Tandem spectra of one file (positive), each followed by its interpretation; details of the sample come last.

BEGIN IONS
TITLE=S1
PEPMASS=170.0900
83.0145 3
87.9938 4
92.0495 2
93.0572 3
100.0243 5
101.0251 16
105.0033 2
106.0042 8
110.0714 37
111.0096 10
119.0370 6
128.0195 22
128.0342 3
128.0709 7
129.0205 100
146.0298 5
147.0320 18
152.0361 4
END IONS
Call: No formula scored well. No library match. RT = 37 s

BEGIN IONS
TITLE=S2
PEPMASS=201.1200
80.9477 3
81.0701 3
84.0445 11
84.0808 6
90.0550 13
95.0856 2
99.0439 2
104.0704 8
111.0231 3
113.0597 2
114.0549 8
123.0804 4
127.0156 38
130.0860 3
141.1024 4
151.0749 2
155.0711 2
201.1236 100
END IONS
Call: Low-mass fragments fit 104.0704 C4H10NO2+, 90.0550 C3H8NO2+. No formula scored well. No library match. RT = 40 s

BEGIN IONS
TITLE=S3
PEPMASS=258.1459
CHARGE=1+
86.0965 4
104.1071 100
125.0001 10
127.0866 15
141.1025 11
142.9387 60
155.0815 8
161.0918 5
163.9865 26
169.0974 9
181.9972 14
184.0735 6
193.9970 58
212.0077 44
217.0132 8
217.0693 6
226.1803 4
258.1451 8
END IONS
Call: Low-mass fragments fit 169.0974 C8H13N2O2+, 155.0815 C7H11N2O2+, 141.1025 C7H13N2O+, 127.0866 C6H11N2O+, 104.1071 C5H14NO+. No formula scored well. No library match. RT = 40 s

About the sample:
Source given for the study: environmental samples
Instrument: Q Exactive
Sample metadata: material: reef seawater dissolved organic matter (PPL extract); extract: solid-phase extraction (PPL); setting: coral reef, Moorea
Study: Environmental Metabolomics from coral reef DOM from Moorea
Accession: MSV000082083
